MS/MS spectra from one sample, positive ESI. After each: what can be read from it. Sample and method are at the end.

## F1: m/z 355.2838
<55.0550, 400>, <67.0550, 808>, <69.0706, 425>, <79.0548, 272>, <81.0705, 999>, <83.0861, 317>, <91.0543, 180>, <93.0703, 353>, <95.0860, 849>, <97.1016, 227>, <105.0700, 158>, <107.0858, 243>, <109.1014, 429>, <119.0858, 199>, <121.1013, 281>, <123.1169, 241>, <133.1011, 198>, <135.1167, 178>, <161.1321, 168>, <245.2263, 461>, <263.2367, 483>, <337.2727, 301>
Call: Ion C21H39O4+, likely [M+H]+ of C21H38O4; structure open. Estimated probability 0.97. Energy setting: 27.5.
Peak assignments: 55.0550 C4H7+ | 67.0550 C5H7+ | 69.0706 C5H9+ | 79.0548 C6H7+ | 81.0705 C6H9+ | 83.0861 C6H11+ | 91.0543 C7H7+ | 93.0703 C7H9+ | 95.0860 C7H11+ | 97.1016 C7H13+ | 105.0700 C8H9+ | 107.0858 C8H11+ | 109.1014 C8H13+ | 119.0858 C9H11+ | 121.1013 C9H13+ | 123.1169 C9H15+ | 133.1011 C10H13+ | 135.1167 C10H15+ | 161.1321 C12H17+ | 245.2263 C18H29+ | 263.2367 C18H31O+

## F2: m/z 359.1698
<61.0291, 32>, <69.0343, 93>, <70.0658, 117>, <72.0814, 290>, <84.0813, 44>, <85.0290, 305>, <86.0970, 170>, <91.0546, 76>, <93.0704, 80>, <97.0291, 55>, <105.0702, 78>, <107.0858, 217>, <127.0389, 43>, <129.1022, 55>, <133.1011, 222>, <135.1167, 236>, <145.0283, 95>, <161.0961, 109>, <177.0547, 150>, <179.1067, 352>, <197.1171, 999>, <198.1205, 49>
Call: Neutral losses: C6H10O5 to 197.1171, C6H12O6 to 179.1067. Small ions: 135.1167 C10H15+, 133.1011 C10H13+, 129.1022 C6H13N2O+, 107.0858 C8H11+, 105.0702 C8H9+, 93.0704 C7H9+, 91.0546 C7H7+, 86.0970 C5H12N+, 85.0290 C4H5O2+. Formula: undetermined. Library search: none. Energy setting: 27.5.

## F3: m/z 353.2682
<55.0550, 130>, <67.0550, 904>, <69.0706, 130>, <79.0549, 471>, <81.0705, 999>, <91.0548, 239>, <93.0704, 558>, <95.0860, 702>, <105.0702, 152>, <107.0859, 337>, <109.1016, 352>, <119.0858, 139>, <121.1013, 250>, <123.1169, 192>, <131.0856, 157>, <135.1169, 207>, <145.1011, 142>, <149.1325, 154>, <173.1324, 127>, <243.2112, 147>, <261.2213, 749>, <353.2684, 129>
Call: A weak lead: MG 18:3, C21H36O4, [M+H]+. Estimated probability 0.57. Energy setting: 27.5.
Peak assignments: 55.0550 C4H7+ | 67.0550 C5H7+ | 69.0706 C5H9+ | 79.0549 C6H7+ | 81.0705 C6H9+ | 91.0548 C7H7+ | 93.0704 C7H9+ | 95.0860 C7H11+ | 105.0702 C8H9+ | 107.0859 C8H11+ | 109.1016 C8H13+ | 119.0858 C9H11+ | 121.1013 C9H13+ | 123.1169 C9H15+ | 131.0856 C10H11+ | 135.1169 C10H15+ | 145.1011 C11H13+ | 149.1325 C11H17+ | 173.1324 C13H17+ | 243.2112 C18H27+ | 261.2213 C18H29O+ | 353.2684 C21H37O4+ (precursor)

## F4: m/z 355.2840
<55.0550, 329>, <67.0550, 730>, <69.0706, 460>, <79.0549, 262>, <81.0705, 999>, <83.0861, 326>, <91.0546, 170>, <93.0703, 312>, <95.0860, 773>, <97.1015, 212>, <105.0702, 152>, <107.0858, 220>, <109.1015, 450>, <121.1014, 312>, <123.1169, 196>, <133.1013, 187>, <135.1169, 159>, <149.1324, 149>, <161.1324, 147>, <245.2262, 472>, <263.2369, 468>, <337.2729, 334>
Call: Ion C21H39O4+, likely [M+H]+ of C21H38O4; structure open. Estimated probability 0.97. Energy setting: 27.5.
Peak assignments: 55.0550 C4H7+ | 67.0550 C5H7+ | 69.0706 C5H9+ | 79.0549 C6H7+ | 81.0705 C6H9+ | 83.0861 C6H11+ | 91.0546 C7H7+ | 93.0703 C7H9+ | 95.0860 C7H11+ | 97.1015 C7H13+ | 105.0702 C8H9+ | 107.0858 C8H11+ | 109.1015 C8H13+ | 121.1014 C9H13+ | 123.1169 C9H15+ | 133.1013 C10H13+ | 135.1169 C10H15+ | 149.1324 C11H17+ | 161.1324 C12H17+ | 245.2262 C18H29+ | 263.2369 C18H31O+

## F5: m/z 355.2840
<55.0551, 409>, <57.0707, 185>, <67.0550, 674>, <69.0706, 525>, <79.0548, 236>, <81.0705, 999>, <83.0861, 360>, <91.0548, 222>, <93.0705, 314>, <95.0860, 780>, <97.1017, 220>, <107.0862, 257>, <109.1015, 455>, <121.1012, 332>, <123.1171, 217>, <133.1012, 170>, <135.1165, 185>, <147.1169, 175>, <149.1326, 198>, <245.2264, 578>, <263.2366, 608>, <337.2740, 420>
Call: Ion C21H39O4+, likely [M+H]+ of C21H38O4; structure open. Estimated probability 0.97. Energy setting: 27.5.
Peak assignments: 55.0551 C4H7+ | 57.0707 C4H9+ | 67.0550 C5H7+ | 69.0706 C5H9+ | 79.0548 C6H7+ | 81.0705 C6H9+ | 83.0861 C6H11+ | 91.0548 C7H7+ | 93.0705 C7H9+ | 95.0860 C7H11+ | 97.1017 C7H13+ | 107.0862 C8H11+ | 109.1015 C8H13+ | 121.1012 C9H13+ | 123.1171 C9H15+ | 133.1012 C10H13+ | 135.1165 C10H15+ | 147.1169 C11H15+ | 149.1326 C11H17+ | 245.2264 C18H29+ | 263.2366 C18H31O+ | 337.2740 C21H37O3+

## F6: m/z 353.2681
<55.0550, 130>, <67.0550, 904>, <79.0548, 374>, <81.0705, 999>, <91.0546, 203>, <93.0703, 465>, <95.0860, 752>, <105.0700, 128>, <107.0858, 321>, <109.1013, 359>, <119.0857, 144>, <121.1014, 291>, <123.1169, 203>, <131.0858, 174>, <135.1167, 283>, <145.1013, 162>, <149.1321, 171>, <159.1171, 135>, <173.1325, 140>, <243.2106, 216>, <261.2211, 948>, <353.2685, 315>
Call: A weak lead: MG 18:3, C21H36O4, [M+H]+. Estimated probability 0.57. Energy setting: 27.5.
Peak assignments: 55.0550 C4H7+ | 67.0550 C5H7+ | 79.0548 C6H7+ | 81.0705 C6H9+ | 91.0546 C7H7+ | 93.0703 C7H9+ | 95.0860 C7H11+ | 105.0700 C8H9+ | 107.0858 C8H11+ | 109.1013 C8H13+ | 119.0857 C9H11+ | 121.1014 C9H13+ | 123.1169 C9H15+ | 131.0858 C10H11+ | 135.1167 C10H15+ | 145.1013 C11H13+ | 149.1321 C11H17+ | 159.1171 C12H15+ | 173.1325 C13H17+ | 243.2106 C18H27+ | 261.2211 C18H29O+ | 353.2685 C21H37O4+ (precursor)

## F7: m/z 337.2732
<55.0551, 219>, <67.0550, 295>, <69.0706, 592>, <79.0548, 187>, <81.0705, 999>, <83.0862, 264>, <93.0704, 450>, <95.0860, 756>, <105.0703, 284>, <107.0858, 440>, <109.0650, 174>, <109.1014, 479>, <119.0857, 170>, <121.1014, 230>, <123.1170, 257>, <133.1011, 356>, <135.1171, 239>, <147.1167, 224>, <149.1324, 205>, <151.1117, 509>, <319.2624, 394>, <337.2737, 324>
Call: A weak lead: MG 18:2, C21H38O4, [M+H-H2O]+. Estimated probability 0.67. Energy setting: 27.5.
Peak assignments: 55.0551 C4H7+ | 67.0550 C5H7+ | 69.0706 C5H9+ | 79.0548 C6H7+ | 81.0705 C6H9+ | 83.0862 C6H11+ | 93.0704 C7H9+ | 95.0860 C7H11+ | 105.0703 C8H9+ | 107.0858 C8H11+ | 109.0650 C7H9O+ | 109.1014 C8H13+ | 119.0857 C9H11+ | 121.1014 C9H13+ | 123.1170 C9H15+ | 133.1011 C10H13+ | 135.1171 C10H15+ | 147.1167 C11H15+ | 149.1324 C11H17+ | 151.1117 C10H15O+ | 337.2737 C21H37O3+ (precursor)

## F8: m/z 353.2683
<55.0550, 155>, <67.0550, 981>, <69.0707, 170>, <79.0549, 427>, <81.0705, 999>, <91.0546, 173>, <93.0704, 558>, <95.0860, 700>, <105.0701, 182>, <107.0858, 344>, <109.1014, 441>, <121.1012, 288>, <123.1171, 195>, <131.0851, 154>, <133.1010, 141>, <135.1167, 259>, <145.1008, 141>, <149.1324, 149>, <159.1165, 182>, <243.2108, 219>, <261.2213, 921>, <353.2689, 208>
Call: A weak lead: MG 18:3, C21H36O4, [M+H]+. Estimated probability 0.57. Energy setting: 27.5.
Peak assignments: 55.0550 C4H7+ | 67.0550 C5H7+ | 69.0707 C5H9+ | 79.0549 C6H7+ | 81.0705 C6H9+ | 91.0546 C7H7+ | 93.0704 C7H9+ | 95.0860 C7H11+ | 105.0701 C8H9+ | 107.0858 C8H11+ | 109.1014 C8H13+ | 121.1012 C9H13+ | 123.1171 C9H15+ | 131.0851 C10H11+ | 133.1010 C10H13+ | 135.1167 C10H15+ | 145.1008 C11H13+ | 149.1324 C11H17+ | 159.1165 C12H15+ | 243.2108 C18H27+ | 261.2213 C18H29O+ | 353.2689 C21H37O4+ (precursor)

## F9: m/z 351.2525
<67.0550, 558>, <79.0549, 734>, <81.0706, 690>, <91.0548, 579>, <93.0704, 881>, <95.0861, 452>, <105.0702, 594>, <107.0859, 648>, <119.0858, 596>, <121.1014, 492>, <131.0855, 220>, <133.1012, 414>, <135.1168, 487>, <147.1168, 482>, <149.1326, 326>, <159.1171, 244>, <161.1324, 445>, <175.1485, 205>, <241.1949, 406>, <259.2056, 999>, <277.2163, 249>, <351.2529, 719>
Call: Ion C21H35O4+, likely [M+H]+ of C21H34O4; structure open. Estimated probability 0.93. Energy setting: 27.5.
Peak assignments: 67.0550 C5H7+ | 79.0549 C6H7+ | 81.0706 C6H9+ | 91.0548 C7H7+ | 93.0704 C7H9+ | 95.0861 C7H11+ | 105.0702 C8H9+ | 107.0859 C8H11+ | 119.0858 C9H11+ | 121.1014 C9H13+ | 131.0855 C10H11+ | 133.1012 C10H13+ | 135.1168 C10H15+ | 147.1168 C11H15+ | 149.1326 C11H17+ | 159.1171 C12H15+ | 161.1324 C12H17+ | 175.1485 C13H19+ | 241.1949 C18H25+ | 259.2056 C18H27O+ | 277.2163 C18H29O2+ | 351.2529 C21H35O4+ (precursor)

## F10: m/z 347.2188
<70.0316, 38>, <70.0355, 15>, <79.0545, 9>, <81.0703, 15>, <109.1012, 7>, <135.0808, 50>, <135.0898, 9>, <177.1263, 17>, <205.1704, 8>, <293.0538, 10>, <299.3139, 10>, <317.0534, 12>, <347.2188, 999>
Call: Small ions: 135.0808 C9H11O+, 109.1012 C8H13+, 81.0703 C6H9+, 79.0545 C6H7+. Formula: undetermined. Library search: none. Energy setting: 27.5.

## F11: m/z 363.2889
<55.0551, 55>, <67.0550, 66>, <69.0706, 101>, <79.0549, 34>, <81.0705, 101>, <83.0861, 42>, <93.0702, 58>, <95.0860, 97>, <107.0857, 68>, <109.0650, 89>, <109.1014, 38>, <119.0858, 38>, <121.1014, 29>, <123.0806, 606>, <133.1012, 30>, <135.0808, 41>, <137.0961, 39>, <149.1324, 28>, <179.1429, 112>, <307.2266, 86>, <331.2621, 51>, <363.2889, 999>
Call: [M+H]+ of C23H38O3; a weak lead is methyl 11-(3,4-dimethyl-5-pentylfuran-2-yl)undec-10-enoate, CCCCCc1oc(C=CCCCCCCCCC(=O)OC)c(C)c1C or something close to it. Estimated probability 0.54. Energy setting: 27.5.
Peak assignments: 55.0551 C4H7+ | 67.0550 C5H7+ | 69.0706 C5H9+ | 79.0549 C6H7+ | 81.0705 C6H9+ | 83.0861 C6H11+ | 93.0702 C7H9+ | 95.0860 C7H11+ | 107.0857 C8H11+ | 109.0650 C7H9O+ | 109.1014 C8H13+ | 119.0858 C9H11+ | 121.1014 C9H13+ | 123.0806 C8H11O+ | 133.1012 C10H13+ | 135.0808 C9H11O+ | 137.0961 C9H13O+ | 149.1324 C11H17+ | 179.1429 C12H19O+ | 307.2266 C19H31O3+ | 363.2889 C23H39O3+ (precursor)
Ranked candidates for C23H38O3 [M+H]+: methyl 11-(3,4-dimethyl-5-pentylfuran-2-yl)undec-10-enoate, CCCCCc1oc(C=CCCCCCCCCC(=O)OC)c(C)c1C, p=0.54 | none of these, p=0.46

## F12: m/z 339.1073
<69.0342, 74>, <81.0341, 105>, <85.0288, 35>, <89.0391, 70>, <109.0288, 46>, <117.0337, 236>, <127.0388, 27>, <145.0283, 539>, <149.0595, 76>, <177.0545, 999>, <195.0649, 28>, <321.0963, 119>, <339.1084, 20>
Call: [M+H-H2O]+ of C16H20O9; a weak lead is HY-N2723, COc1cc(C=CC(=O)OCC2OC(O)C(O)C(O)C2O)ccc1O or something close to it. Estimated probability 0.51. Energy setting: 27.5.
Peak assignments: 69.0342 C4H5O+ | 81.0341 C5H5O+ | 89.0391 C7H5+ | 109.0288 C6H5O2+ | 117.0337 C8H5O+ | 145.0283 C9H5O2+ | 149.0595 C9H9O2+ | 177.0545 C10H9O3+ | 321.0963 C16H17O7+ | 339.1084 C16H19O8+ (precursor)
Ranked candidates for C16H20O9 [M+H-H2O]+: HY-N2723, COc1cc(C=CC(=O)OCC2OC(O)C(O)C(O)C2O)ccc1O, p=0.19 | Feruloyl Hexoside, COc1cc(C=CC(=O)OC2OC(CO)C(O)C(O)C2O)ccc1O, p=0.14 | none of these, p=0.67

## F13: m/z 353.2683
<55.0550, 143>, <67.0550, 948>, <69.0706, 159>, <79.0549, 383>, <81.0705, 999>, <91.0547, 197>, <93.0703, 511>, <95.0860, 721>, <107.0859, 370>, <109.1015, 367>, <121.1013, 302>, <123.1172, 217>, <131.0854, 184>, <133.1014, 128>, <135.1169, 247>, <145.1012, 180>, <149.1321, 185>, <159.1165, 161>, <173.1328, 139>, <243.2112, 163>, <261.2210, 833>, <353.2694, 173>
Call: A weak lead: MG 18:3, C21H36O4, [M+H]+. Estimated probability 0.57. Energy setting: 27.5.
Peak assignments: 55.0550 C4H7+ | 67.0550 C5H7+ | 69.0706 C5H9+ | 79.0549 C6H7+ | 81.0705 C6H9+ | 91.0547 C7H7+ | 93.0703 C7H9+ | 95.0860 C7H11+ | 107.0859 C8H11+ | 109.1015 C8H13+ | 121.1013 C9H13+ | 123.1172 C9H15+ | 131.0854 C10H11+ | 133.1014 C10H13+ | 135.1169 C10H15+ | 145.1012 C11H13+ | 149.1321 C11H17+ | 159.1165 C12H15+ | 173.1328 C13H17+ | 243.2112 C18H27+ | 261.2210 C18H29O+ | 353.2694 C21H37O4+ (precursor)

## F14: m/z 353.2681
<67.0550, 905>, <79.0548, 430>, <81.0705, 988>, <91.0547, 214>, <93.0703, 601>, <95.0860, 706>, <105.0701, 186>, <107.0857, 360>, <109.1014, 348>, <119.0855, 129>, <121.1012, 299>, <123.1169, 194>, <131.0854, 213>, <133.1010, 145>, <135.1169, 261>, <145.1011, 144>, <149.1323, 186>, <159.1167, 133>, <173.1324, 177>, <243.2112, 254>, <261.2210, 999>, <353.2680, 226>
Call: A weak lead: MG 18:3, C21H36O4, [M+H]+. Estimated probability 0.57. Energy setting: 27.5.
Peak assignments: 67.0550 C5H7+ | 79.0548 C6H7+ | 81.0705 C6H9+ | 91.0547 C7H7+ | 93.0703 C7H9+ | 95.0860 C7H11+ | 105.0701 C8H9+ | 107.0857 C8H11+ | 109.1014 C8H13+ | 119.0855 C9H11+ | 121.1012 C9H13+ | 123.1169 C9H15+ | 131.0854 C10H11+ | 133.1010 C10H13+ | 135.1169 C10H15+ | 145.1011 C11H13+ | 149.1323 C11H17+ | 159.1167 C12H15+ | 173.1324 C13H17+ | 243.2112 C18H27+ | 261.2210 C18H29O+ | 353.2680 C21H37O4+ (precursor)

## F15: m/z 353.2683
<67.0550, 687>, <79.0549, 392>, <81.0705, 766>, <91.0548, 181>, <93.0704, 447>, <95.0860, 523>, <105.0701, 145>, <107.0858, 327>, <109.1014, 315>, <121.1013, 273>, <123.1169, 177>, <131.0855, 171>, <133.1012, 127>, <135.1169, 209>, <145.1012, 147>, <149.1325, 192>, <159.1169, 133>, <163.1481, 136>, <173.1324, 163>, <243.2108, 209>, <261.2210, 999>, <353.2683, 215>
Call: A weak lead: MG 18:3, C21H36O4, [M+H]+. Estimated probability 0.57. Energy setting: 27.5.
Peak assignments: 67.0550 C5H7+ | 79.0549 C6H7+ | 81.0705 C6H9+ | 91.0548 C7H7+ | 93.0704 C7H9+ | 95.0860 C7H11+ | 105.0701 C8H9+ | 107.0858 C8H11+ | 109.1014 C8H13+ | 121.1013 C9H13+ | 123.1169 C9H15+ | 131.0855 C10H11+ | 133.1012 C10H13+ | 135.1169 C10H15+ | 145.1012 C11H13+ | 149.1325 C11H17+ | 159.1169 C12H15+ | 163.1481 C12H19+ | 173.1324 C13H17+ | 243.2108 C18H27+ | 261.2210 C18H29O+ | 353.2683 C21H37O4+ (precursor)

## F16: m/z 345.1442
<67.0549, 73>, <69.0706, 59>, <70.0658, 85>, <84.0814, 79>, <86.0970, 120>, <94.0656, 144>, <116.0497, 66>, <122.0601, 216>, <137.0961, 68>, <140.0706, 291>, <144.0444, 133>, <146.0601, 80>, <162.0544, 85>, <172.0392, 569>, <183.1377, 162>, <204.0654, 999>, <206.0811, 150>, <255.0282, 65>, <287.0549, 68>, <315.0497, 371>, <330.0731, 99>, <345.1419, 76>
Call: Small ions: 140.0706 C7H10NO2+, 137.0961 C9H13O+, 122.0601 C7H8NO+, 116.0497 C8H6N+, 94.0656 C6H8N+, 86.0970 C5H12N+, 84.0814 C5H10N+. Formula: undetermined. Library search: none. Energy setting: 27.5.

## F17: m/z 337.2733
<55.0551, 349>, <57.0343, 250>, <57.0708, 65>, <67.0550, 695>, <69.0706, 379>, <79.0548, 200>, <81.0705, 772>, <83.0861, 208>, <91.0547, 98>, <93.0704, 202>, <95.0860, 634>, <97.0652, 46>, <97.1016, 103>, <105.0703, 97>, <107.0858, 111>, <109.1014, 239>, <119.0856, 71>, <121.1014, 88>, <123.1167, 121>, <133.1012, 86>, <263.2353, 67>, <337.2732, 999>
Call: Probably MG 18:2, C21H38O4, as [M+H-H2O]+. Estimated probability 0.70. Energy setting: 27.5.
Peak assignments: 55.0551 C4H7+ | 57.0343 C3H5O+ | 57.0708 C4H9+ | 67.0550 C5H7+ | 69.0706 C5H9+ | 79.0548 C6H7+ | 81.0705 C6H9+ | 83.0861 C6H11+ | 91.0547 C7H7+ | 93.0704 C7H9+ | 95.0860 C7H11+ | 97.0652 C6H9O+ | 97.1016 C7H13+ | 105.0703 C8H9+ | 107.0858 C8H11+ | 109.1014 C8H13+ | 119.0856 C9H11+ | 121.1014 C9H13+ | 123.1167 C9H15+ | 133.1012 C10H13+ | 337.2732 C21H37O3+ (precursor)

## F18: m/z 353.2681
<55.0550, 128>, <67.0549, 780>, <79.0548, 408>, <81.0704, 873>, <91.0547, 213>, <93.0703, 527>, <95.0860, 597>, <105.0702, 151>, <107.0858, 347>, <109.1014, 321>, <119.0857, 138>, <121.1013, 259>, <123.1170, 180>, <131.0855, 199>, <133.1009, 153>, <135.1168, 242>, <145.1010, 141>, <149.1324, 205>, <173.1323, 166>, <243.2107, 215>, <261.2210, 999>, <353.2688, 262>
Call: A weak lead: MG 18:3, C21H36O4, [M+H]+. Estimated probability 0.57. Energy setting: 27.5.
Peak assignments: 55.0550 C4H7+ | 67.0549 C5H7+ | 79.0548 C6H7+ | 81.0704 C6H9+ | 91.0547 C7H7+ | 93.0703 C7H9+ | 95.0860 C7H11+ | 105.0702 C8H9+ | 107.0858 C8H11+ | 109.1014 C8H13+ | 119.0857 C9H11+ | 121.1013 C9H13+ | 123.1170 C9H15+ | 131.0855 C10H11+ | 133.1009 C10H13+ | 135.1168 C10H15+ | 145.1010 C11H13+ | 149.1324 C11H17+ | 173.1323 C13H17+ | 243.2107 C18H27+ | 261.2210 C18H29O+ | 353.2688 C21H37O4+ (precursor)

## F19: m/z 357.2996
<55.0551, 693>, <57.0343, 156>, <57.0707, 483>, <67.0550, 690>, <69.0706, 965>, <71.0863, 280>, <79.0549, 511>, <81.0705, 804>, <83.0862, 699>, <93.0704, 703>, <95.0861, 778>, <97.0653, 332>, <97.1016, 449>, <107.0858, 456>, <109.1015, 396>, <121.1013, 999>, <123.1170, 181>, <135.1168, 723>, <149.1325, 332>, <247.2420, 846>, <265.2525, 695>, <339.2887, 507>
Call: A weak lead: MG 18:1, C21H40O4, [M+H]+. Estimated probability 0.51. Energy setting: 27.5.
Peak assignments: 55.0551 C4H7+ | 57.0343 C3H5O+ | 57.0707 C4H9+ | 67.0550 C5H7+ | 69.0706 C5H9+ | 71.0863 C5H11+ | 79.0549 C6H7+ | 81.0705 C6H9+ | 83.0862 C6H11+ | 93.0704 C7H9+ | 95.0861 C7H11+ | 97.0653 C6H9O+ | 97.1016 C7H13+ | 107.0858 C8H11+ | 109.1015 C8H13+ | 121.1013 C9H13+ | 123.1170 C9H15+ | 135.1168 C10H15+ | 149.1325 C11H17+ | 247.2420 C18H31+ | 265.2525 C18H33O+ | 339.2887 C21H39O3+

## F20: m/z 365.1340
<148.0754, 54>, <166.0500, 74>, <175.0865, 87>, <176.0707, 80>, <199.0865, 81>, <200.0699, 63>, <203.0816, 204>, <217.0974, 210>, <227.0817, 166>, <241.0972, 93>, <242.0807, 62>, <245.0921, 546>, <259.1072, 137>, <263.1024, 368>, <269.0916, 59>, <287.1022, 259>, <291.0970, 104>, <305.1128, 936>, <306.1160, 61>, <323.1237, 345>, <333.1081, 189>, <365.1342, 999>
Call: Ion C17H21N2O7+, likely [M+H]+ of C17H20N2O7; structure open. Estimated probability 0.87. Energy setting: 27.5.
Peak assignments: 148.0754 C9H10NO+ | 166.0500 C8H8NO3+ | 175.0865 C10H11N2O+ | 176.0707 C10H10NO2+ | 199.0865 C12H11N2O+ | 203.0816 C11H11N2O2+ | 217.0974 C12H13N2O2+ | 227.0817 C13H11N2O2+ | 241.0972 C14H13N2O2+ | 242.0807 C14H12NO3+ | 245.0921 C13H13N2O3+ | 259.1072 C14H15N2O3+ | 263.1024 C13H15N2O4+ | 269.0916 C15H13N2O3+ | 287.1022 C15H15N2O4+ | 291.0970 C14H15N2O5+ | 305.1128 C15H17N2O5+ | 323.1237 C15H19N2O6+ | 333.1081 C16H17N2O6+ | 365.1342 C17H21N2O7+ (precursor)

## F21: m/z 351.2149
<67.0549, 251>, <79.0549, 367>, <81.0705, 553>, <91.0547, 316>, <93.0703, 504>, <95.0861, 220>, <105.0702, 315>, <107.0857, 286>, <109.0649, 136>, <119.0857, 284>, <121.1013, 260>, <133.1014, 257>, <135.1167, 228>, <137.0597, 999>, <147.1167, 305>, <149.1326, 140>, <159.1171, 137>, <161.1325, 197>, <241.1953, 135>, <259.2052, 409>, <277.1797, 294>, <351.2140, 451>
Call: Small ions: 161.1325 C12H17+, 159.1171 C12H15+, 149.1326 C11H17+, 147.1167 C11H15+, 135.1167 C10H15+, 133.1014 C10H13+, 121.1013 C9H13+, 119.0857 C9H11+, 109.0649 C7H9O+, 107.0857 C8H11+, 105.0702 C8H9+, 95.0861 C7H11+, 93.0703 C7H9+, 91.0547 C7H7+, 81.0705 C6H9+, 79.0549 C6H7+. Formula candidates: C18H32NaO5+, score 0.11. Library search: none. Energy setting: 27.5.

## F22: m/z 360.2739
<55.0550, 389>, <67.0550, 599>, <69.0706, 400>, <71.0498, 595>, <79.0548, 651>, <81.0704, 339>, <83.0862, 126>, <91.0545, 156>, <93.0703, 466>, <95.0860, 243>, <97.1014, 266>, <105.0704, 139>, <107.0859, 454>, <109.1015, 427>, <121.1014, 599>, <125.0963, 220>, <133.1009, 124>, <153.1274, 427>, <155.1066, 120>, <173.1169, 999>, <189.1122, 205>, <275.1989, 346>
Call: Ion C19H38NO5+, likely [M+NH4]+ of C19H34O5; structure open. Estimated probability 0.82. Energy setting: 27.5.
Peak assignments: 55.0550 C4H7+ | 67.0550 C5H7+ | 69.0706 C5H9+ | 71.0498 C4H7O+ | 79.0548 C6H7+ | 81.0704 C6H9+ | 83.0862 C6H11+ | 91.0545 C7H7+ | 93.0703 C7H9+ | 95.0860 C7H11+ | 97.1014 C7H13+ | 105.0704 C8H9+ | 107.0859 C8H11+ | 109.1015 C8H13+ | 121.1014 C9H13+ | 125.0963 C8H13O+ | 133.1009 C10H13+ | 153.1274 C10H17O+ | 155.1066 C9H15O2+ | 173.1169 C9H17O3+ | 189.1122 C9H17O4+

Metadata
Study organism: Opuntia dillenii
Acquired on: Q Exactive
Study: Reference metabolome of Opuntia dillenii, several tissues, redundant spectra removed
